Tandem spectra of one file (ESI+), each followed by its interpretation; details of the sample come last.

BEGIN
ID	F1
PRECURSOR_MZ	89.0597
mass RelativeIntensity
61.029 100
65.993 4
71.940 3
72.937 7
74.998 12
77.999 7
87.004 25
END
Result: C4H9O2+; most likely C4H8O2 as [M+H]+. No structure assigned. Confidence 0.72. tR 1395 s.
Peak formulas, by exact mass: 61.029 C2H5O2+ (C2H4 lost)
Chance of each structure for C4H8O2 [M+H]+: Ethyl acetate, CCOC(C)=O 0.23; 2-methyloxetan-2-ol, CC1(O)CCO1 0.05; 2-methoxy-3-methyloxirane, COC1OC1C 0.04; something else 0.68

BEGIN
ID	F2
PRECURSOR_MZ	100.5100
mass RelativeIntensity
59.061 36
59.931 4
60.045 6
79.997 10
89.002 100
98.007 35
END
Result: Unassigned. tR 1499 s.

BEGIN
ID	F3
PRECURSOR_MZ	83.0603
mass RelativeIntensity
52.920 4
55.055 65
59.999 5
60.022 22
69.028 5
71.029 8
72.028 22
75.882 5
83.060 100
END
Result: C4H7N2+; most likely C4H6N2 as [M+H]+. No structure assigned. tR 997 s.

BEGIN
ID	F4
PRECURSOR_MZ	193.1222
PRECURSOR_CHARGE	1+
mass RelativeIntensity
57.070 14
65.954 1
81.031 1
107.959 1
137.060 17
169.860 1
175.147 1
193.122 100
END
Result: C12H17O2+; most likely C12H16O2 as [M+H]+. No structure assigned. Confidence 0.80. tR 1059 s.
Peak formulas, by exact mass: 57.070 C4H9+; 137.060 C8H9O2+ (C4H8 lost); 193.122 C12H17O2+ (precursor)

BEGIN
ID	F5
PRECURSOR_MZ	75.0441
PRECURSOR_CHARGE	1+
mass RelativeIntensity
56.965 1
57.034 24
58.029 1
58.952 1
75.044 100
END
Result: C3H7O2+; most likely C3H6O2 as [M+H]+. No structure assigned. Confidence 0.98. tR 293 s.
Peak formulas, by exact mass: 57.034 C3H5O+ (H2O lost); 75.044 C3H7O2+ (precursor)
Chance of each structure: propionate, CCC(=O)O as [M+H]+ 0.16; Reuterin, O=CCCO as [M+H]+ 0.13; Hydroxyacetone, CC(=O)CO as [M+H]+ 0.11; Glycerol, OCC(O)CO as [M+H-H2O]+ 0.05; something else 0.55

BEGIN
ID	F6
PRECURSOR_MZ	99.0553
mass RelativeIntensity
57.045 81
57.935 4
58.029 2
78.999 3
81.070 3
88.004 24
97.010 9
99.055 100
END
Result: C4H7N2O+; most likely C4H6N2O as [M+H]+. No structure assigned. Confidence 0.89. tR 1144 s.
Peak formulas, by exact mass: 57.045 C2H5N2+ (C2H2O lost); 99.055 C4H7N2O+ (precursor)
Chance of each structure for C4H6N2O [M+H]+: 3,5-dimethyl-1,2,4-oxadiazole, Cc1noc(C)n1 0.11; something else 0.89

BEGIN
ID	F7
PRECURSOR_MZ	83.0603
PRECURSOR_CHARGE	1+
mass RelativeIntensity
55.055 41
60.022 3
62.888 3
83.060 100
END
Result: The ion is C4H7N2+. tR 1055 s.

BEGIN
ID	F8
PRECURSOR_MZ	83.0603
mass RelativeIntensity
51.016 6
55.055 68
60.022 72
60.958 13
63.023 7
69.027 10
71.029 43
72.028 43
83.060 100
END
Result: C4H7N2+; most likely C4H6N2 as [M+H]+. No structure assigned. tR 1491 s.

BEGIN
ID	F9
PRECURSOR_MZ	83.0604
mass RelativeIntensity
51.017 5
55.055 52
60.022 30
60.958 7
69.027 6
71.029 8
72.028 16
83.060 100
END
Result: C4H7N2+; most likely C4H6N2 as [M+H]+. No structure assigned. tR 1410 s.

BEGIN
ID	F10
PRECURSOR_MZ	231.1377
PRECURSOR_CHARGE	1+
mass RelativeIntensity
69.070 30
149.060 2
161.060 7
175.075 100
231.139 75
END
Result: C15H19O2+; most likely C15H18O2 as [M+H]+. No structure assigned. Confidence 0.81. tR 1139 s.
Peak formulas, by exact mass: 69.070 C5H9+; 161.060 C10H9O2+ (C5H10 lost); 175.075 C11H11O2+ (C4H8 lost); 231.139 C15H19O2+ (precursor)

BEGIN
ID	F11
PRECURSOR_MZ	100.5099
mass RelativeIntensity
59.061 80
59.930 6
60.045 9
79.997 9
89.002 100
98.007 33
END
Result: No confident match or formula. tR 1476 s.

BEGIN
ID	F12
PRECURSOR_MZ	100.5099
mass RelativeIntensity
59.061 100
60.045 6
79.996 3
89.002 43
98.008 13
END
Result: No annotation. tR 1054 s.

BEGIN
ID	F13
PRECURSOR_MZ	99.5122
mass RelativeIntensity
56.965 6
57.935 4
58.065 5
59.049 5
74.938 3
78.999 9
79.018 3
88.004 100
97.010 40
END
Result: Not annotated. tR 905 s.

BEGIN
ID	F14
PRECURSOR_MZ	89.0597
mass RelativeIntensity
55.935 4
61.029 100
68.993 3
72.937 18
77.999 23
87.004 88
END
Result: C4H9O2+; most likely C4H8O2 as [M+H]+. No structure assigned. Much of the strong signal is not assigned to this ion. tR 1488 s.

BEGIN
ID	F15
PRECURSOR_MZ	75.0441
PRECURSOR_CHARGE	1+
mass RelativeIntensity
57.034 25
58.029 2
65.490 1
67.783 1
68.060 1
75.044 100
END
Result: C3H7O2+; most likely C3H6O2 as [M+H]+. No structure assigned. Confidence 0.97. tR 319 s.
Peak formulas, by exact mass: 57.034 C3H5O+ (H2O lost); 75.044 C3H7O2+ (precursor)
Chance of each structure: propionate, CCC(=O)O as [M+H]+ 0.15; Reuterin, O=CCCO as [M+H]+ 0.13; Hydroxyacetone, CC(=O)CO as [M+H]+ 0.11; Glycerol, OCC(O)CO as [M+H-H2O]+ 0.05; something else 0.56

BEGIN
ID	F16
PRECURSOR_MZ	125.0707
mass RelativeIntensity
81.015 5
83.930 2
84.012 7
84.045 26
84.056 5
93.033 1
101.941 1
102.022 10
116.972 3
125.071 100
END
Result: The ion is C6H9N2O+. tR 1391 s.

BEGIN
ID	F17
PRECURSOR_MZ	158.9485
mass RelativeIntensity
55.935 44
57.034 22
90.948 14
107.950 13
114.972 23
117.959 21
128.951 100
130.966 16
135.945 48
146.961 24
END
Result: Likely inorganic or metal-containing ion. Confidence 0.80. tR 1489 s.

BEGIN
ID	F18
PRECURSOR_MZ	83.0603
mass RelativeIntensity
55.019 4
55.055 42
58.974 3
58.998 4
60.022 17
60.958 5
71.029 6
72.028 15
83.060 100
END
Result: C4H7N2+; most likely C4H6N2 as [M+H]+. No structure assigned. tR 1462 s.

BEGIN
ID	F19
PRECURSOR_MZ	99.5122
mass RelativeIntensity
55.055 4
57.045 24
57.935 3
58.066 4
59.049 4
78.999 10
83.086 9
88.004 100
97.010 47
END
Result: Unknown. tR 1149 s.

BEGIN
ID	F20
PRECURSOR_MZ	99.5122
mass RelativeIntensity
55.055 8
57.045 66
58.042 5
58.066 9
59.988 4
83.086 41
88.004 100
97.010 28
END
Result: No annotation. tR 1188 s.

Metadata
Run type: pooled QC
Data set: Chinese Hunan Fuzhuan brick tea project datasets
Keywords: dark tea, solid fermentation, Fuzhuan brick tea
